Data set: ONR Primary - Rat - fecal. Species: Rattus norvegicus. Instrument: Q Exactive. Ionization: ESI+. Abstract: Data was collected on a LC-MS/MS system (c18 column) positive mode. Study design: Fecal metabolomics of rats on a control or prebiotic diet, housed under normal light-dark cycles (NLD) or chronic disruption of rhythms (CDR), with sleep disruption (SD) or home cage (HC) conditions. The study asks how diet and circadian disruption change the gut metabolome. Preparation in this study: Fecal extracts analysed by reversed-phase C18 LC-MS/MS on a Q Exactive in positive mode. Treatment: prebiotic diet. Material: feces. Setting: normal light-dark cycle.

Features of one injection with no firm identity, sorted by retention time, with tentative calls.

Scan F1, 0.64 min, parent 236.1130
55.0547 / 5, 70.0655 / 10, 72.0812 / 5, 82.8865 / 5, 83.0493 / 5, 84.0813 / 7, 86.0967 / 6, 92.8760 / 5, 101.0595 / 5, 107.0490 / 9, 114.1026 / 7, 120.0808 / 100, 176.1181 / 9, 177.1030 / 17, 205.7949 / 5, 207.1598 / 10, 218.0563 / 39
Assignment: Ion formula probably C9H18NO6+. This scan alone may not settle the call.
Peak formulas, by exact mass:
  55.0547 C4H7+
  70.0655 C4H8N+
  72.0812 C4H10N+
  83.0493 C5H7O+
  84.0813 C5H10N+
  86.0967 C5H12N+
  101.0595 C5H9O2+
  107.0490 C7H7O+
  120.0808 C8H10N+
Structure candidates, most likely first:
  Methyl 2-acetamido-2-deoxy-glucopyranoside, COC1OC(CO)C(O)C(O)C1NC(C)=O as [M+H]+, p=0.10
  5-(3-carboxypropanoyloxy)pentanoic acid, O=C(O)CCCCOC(=O)CCC(=O)O as [M+NH4]+, p=0.04
  none of these, p=0.86

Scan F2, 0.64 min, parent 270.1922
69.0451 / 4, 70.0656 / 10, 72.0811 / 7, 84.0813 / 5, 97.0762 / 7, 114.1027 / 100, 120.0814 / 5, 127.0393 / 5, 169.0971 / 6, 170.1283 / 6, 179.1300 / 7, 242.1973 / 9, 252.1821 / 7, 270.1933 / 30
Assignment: Ion formula probably C12H24N5O2+.
Peak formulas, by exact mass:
  69.0451 C3H5N2+
  70.0656 C4H8N+
  72.0811 C4H10N+
  84.0813 C5H10N+
  97.0762 C5H9N2+
  114.1027 C5H12N3+
  120.0814 C8H10N+
  169.0971 C8H13N2O2+
  170.1283 C8H16N3O+
  179.1300 C9H15N4+ loss of C3H9NO2
  242.1973 C11H24N5O+ loss of CO
  252.1821 C12H22N5O+ loss of H2O
  270.1933 precursor

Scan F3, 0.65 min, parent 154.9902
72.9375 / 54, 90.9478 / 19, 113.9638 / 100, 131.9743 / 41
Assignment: Reads as inorganic or metal-containing ion.

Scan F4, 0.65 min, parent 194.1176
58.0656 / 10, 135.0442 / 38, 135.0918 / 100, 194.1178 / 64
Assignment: Ion formula probably C11H16NO2+.

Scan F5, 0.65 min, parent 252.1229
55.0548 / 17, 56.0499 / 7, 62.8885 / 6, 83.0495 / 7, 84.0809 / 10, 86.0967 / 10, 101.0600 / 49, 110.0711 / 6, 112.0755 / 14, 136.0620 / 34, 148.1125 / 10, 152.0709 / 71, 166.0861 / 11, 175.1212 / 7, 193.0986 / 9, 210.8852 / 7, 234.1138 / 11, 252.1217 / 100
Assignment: Neutral losses: H2O to 234.1138. Low-mass fragments fit 152.0709 C8H10NO2+, 148.1125 C10H14N+, 136.0620 C5H6N5+, 112.0755 C6H10NO+, 110.0711 C5H8N3+, 101.0600 C5H9O2+, 86.0967 C5H12N+, 84.0809 C5H10N+, 83.0495 C5H7O+, 56.0499 C3H6N+, 55.0548 C4H7+.

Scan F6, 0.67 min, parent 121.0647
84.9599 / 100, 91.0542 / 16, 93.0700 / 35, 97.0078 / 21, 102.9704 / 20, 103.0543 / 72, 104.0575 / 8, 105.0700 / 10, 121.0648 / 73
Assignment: Composition C8H9O+; not identified further.

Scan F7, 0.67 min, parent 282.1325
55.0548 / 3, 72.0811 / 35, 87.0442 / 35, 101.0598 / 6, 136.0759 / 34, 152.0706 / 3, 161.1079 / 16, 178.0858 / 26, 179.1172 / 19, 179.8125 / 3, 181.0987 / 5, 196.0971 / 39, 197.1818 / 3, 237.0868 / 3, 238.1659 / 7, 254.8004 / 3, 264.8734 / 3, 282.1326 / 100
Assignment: Ion formula probably C14H20NO5+. This scan alone may not settle the call.
Peak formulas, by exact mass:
  55.0548 C4H7+
  72.0811 C4H10N+
  87.0442 C4H7O2+
  101.0598 C5H9O2+
  136.0759 C8H10NO+
  152.0706 C8H10NO2+
  178.0858 C10H12NO2+
  196.0971 C10H14NO3+ loss of C4H6O2
  282.1326 precursor
Structure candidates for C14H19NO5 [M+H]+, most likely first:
  Sanfetrinem, COC1CCCC2C1=C(C(=O)O)N1C(=O)C(C(C)O)C21, p=0.37
  COC1CCC2C(=C(C(=O)O)N3C(=O)C(C(C)O)C23)C1, p=0.06
  none of these, p=0.57

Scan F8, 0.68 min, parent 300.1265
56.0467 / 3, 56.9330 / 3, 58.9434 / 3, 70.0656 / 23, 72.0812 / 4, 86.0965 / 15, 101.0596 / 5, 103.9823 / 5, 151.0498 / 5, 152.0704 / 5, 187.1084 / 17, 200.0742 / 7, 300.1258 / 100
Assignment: Low-mass fragments fit 101.0596 C5H9O2+, 86.0965 C5H12N+, 72.0812 C4H10N+, 70.0656 C4H8N+.

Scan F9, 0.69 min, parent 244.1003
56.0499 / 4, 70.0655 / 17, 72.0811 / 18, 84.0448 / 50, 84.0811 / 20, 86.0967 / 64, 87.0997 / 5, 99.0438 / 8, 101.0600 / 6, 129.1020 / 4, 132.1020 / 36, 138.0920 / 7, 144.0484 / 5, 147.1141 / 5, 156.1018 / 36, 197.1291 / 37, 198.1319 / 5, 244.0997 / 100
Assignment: Low-mass fragments fit 156.1018 C8H14NO2+, 138.0920 C8H12NO+, 132.1020 C6H14NO2+, 101.0600 C5H9O2+, 99.0438 C5H7O2+, 86.0967 C5H12N+, 84.0811 C5H10N+, 84.0448 C4H6NO+, 72.0811 C4H10N+, 70.0655 C4H8N+, 56.0499 C3H6N+.

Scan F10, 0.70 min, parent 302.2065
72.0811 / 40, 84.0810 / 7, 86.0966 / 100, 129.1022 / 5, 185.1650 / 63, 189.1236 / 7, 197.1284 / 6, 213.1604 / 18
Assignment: Tentatively Ile-Val-Ala, CCC(C)C(N)C(=O)NC(C(=O)NC(C)C(=O)O)C(C)C or a related isomer (C14H27N3O4, [M+H]+). Class: Polypeptides.
Peak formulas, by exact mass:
  72.0811 C4H10N+
  84.0810 C5H10N+
  86.0966 C5H12N+
  129.1022 C6H13N2O+
  185.1650 C10H21N2O+
  189.1236 C8H17N2O3+
  197.1284 C10H17N2O2+
  213.1604 C11H21N2O2+ loss of C3H7NO2
Structure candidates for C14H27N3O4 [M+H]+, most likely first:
  Ile-Val-Ala, CCC(C)C(N)C(=O)NC(C(=O)NC(C)C(=O)O)C(C)C, p=0.24
  Val-Ile-Ala, CCC(C)C(NC(=O)C(N)C(C)C)C(=O)NC(C)C(=O)O, p=0.04
  Leu-Val-Ala, CC(C)CC(N)C(=O)NC(C(=O)NC(C)C(=O)O)C(C)C, p=0.03
  none of these, p=0.69

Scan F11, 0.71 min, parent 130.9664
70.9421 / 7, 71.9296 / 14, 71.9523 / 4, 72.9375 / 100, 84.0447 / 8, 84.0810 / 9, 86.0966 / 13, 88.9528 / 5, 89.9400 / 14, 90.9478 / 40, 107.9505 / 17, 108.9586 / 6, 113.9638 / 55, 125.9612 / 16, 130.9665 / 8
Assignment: Reads as inorganic or metal-containing ion.

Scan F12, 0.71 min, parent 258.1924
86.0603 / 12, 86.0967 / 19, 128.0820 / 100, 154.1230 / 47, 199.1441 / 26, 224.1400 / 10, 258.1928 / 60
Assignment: Likely formula C11H23N5O2 ([M+H]+, ion C11H24N5O2+). Class: Carboxylic acids and derivatives.
Peak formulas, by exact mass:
  86.0603 C4H8NO+
  86.0967 C5H12N+
  128.0820 C5H10N3O+
  154.1230 C9H16NO+
  199.1441 C10H19N2O2+ loss of CH5N3
  258.1928 precursor
Structure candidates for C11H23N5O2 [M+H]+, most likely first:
  CC(C)CC(NC(=O)CCCN=C(N)N)C(N)=O (in silico), p=0.12
  CCC(C)C(NC(=O)CCCN=C(N)N)C(N)=O (in silico), p=0.05
  none of these, p=0.83

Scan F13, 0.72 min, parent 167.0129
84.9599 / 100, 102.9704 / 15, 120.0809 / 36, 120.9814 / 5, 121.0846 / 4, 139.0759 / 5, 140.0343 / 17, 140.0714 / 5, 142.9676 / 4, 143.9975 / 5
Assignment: Probably not a sample metabolite as such: calcium adduct ion, CaC5H7N2O2+.

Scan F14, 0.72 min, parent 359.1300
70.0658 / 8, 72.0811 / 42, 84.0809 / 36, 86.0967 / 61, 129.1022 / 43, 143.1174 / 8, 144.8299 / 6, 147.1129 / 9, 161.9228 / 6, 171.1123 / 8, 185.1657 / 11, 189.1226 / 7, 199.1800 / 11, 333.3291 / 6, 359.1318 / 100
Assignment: Low-mass fragments fit 147.1129 C6H15N2O2+, 129.1022 C6H13N2O+, 86.0967 C5H12N+, 84.0809 C5H10N+, 72.0811 C4H10N+, 70.0658 C4H8N+. Formula candidates: C11H23N2O11+ 0.22.

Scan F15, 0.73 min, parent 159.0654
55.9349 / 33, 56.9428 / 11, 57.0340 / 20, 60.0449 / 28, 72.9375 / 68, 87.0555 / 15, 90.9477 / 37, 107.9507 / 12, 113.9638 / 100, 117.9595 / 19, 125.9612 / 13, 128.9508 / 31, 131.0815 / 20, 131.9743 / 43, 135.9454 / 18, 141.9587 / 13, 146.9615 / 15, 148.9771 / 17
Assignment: Ion formula probably C7H11O4+. This spectrum alone may not be enough to confirm it. Some main peaks are unassigned, so the spectrum may be mixed.

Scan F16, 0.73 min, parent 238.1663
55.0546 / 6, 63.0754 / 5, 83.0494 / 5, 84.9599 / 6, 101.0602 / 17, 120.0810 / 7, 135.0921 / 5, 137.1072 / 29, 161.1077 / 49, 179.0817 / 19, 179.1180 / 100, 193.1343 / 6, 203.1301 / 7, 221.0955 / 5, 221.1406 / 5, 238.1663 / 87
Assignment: Ion formula probably C11H20N5O+.
Peak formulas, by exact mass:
  55.0546 C4H7+
  83.0494 C5H7O+
  120.0810 C8H10N+
  135.0921 C8H11N2+
  137.1072 C8H13N2+
  161.1077 C10H13N2+ loss of CH7N3O
  179.1180 C10H15N2O+ loss of CH5N3
  203.1301 C11H15N4+ loss of H2O + NH3
  238.1663 precursor

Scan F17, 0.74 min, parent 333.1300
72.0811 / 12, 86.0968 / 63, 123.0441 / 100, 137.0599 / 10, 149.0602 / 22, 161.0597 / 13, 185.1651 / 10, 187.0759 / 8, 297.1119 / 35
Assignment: Low-mass fragments fit 123.0441 C7H7O2+, 86.0968 C5H12N+, 72.0811 C4H10N+.

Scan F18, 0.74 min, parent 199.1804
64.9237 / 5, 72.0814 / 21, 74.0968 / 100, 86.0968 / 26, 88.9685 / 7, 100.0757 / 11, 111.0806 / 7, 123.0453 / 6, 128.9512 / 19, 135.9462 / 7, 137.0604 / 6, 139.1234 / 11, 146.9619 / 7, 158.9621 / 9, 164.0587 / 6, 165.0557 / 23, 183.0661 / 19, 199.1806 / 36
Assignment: Likely formula C11H22N2O ([M+H]+, ion C11H23N2O+).
Peak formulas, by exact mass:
  72.0814 C4H10N+
  74.0968 C4H12N+
  86.0968 C5H12N+
  100.0757 C5H10NO+ loss of C6H13N
  111.0806 C7H11O+ loss of C4H12N2
  139.1234 C8H15N2+ loss of C3H8O
  199.1806 precursor
Structure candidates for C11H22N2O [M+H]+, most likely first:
  3-cyclohexyl-1,1-diethylurea, CCN(CC)C(=O)NC1CCCCC1, p=0.10
  none of these, p=0.90

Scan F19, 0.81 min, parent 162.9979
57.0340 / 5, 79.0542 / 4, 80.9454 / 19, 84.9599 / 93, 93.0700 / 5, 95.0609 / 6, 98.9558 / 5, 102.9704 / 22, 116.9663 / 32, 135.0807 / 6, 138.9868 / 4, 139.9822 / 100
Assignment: Reads as inorganic or metal-containing ion.

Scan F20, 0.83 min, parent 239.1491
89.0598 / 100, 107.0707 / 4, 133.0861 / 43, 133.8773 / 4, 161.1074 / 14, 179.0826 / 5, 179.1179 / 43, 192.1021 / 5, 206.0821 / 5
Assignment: Likely pentaethylene glycol, OCCOCCOCCOCCOCCO or a close isomer (C10H22O6, [M+H]+).
Peak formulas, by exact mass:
  89.0598 C4H9O2+
  107.0707 C4H11O3+
  133.0861 C6H13O3+
Structure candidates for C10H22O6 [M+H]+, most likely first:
  pentaethylene glycol, OCCOCCOCCOCCOCCO, p=0.48
  none of these, p=0.52

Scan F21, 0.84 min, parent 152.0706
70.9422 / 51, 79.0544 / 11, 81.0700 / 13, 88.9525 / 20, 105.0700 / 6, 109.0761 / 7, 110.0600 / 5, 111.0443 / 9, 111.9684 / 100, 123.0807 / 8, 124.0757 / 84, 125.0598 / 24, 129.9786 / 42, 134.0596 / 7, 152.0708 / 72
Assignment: Composition C8H10NO2+; not identified further. Another ion of the same compound would help confirm this.

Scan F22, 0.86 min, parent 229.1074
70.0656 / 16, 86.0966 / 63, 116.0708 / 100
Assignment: Low-mass fragments fit 86.0966 C5H12N+, 70.0656 C4H8N+.

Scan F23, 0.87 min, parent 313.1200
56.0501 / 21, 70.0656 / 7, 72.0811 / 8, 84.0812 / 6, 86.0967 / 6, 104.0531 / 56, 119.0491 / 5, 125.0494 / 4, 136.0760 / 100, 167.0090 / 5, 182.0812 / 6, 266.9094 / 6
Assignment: Tentatively Tyr-Met, CSCCC(NC(=O)C(N)Cc1ccc(O)cc1)C(=O)O or a related isomer (C14H20N2O4S, [M+H]+). Class: Carboxylic acids and derivatives.
Peak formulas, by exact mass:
  56.0501 C3H6N+
  70.0656 C4H8N+
  72.0811 C4H10N+
  84.0812 C5H10N+
  86.0967 C5H12N+
  104.0531 C4H10NS+
  119.0491 C8H7O+
  136.0760 C8H10NO+
  182.0812 C9H12NO3+
Structure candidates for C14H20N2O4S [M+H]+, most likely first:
  Tyr-Met, CSCCC(NC(=O)C(N)Cc1ccc(O)cc1)C(=O)O, p=0.64
  Methionyl-tyrosine, CSCCC(N)C(=O)NC(Cc1ccc(O)cc1)C(=O)O, p=0.04
  none of these, p=0.32

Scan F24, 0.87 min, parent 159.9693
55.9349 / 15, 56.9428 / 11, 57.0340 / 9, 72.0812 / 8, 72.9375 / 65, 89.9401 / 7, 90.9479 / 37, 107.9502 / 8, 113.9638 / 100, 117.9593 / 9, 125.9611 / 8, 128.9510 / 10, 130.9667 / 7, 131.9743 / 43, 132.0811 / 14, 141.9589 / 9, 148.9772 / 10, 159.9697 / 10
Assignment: Reads as inorganic or metal-containing ion.

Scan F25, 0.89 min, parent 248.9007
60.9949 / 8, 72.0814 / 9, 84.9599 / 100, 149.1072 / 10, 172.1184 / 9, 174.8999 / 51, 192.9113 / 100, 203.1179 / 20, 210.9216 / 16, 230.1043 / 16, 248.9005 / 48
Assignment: Reads as inorganic or metal-containing ion.
